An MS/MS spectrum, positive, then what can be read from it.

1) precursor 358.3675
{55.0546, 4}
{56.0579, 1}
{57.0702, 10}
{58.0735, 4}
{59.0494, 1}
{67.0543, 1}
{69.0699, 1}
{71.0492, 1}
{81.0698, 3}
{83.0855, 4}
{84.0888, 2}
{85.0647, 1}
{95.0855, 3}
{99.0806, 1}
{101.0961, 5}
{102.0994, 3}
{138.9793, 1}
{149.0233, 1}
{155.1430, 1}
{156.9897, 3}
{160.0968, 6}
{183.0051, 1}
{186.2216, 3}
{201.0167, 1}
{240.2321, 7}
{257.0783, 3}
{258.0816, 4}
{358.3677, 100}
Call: Best ion formula, uncertain: C22H48NO2+. A better scan would help confirm this. (p = 0.75). Eluted at 5.0 min.
Peaks:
m/z 358.3677 precursor
m/z 186.2216 C12H28N+
m/z 155.1430 C10H19O+
m/z 101.0961 C6H13O+
m/z 99.0806 C6H11O+
m/z 95.0855 C7H11+
m/z 85.0647 C5H9O+
m/z 83.0855 C6H11+
m/z 81.0698 C6H9+
m/z 71.0492 C4H7O+
m/z 69.0699 C5H9+
m/z 67.0543 C5H7+
m/z 59.0494 C3H7O+
m/z 57.0702 C4H9+
m/z 55.0546 C4H7+

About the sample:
Source given for the study: built environment
Acquired on: Q Exactive
Study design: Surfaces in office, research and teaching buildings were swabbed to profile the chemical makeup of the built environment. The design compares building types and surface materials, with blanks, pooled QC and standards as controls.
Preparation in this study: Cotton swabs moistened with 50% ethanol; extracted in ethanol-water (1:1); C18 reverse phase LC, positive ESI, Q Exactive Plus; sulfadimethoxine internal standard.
Material: linoleum surface swab
Setting: research building
Surface location: floor_Lab
Method: C18 positive ESI Q Exactive Plus
Extract: 50% ethanol
Study: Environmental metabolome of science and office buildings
Tags: built environment
MassIVE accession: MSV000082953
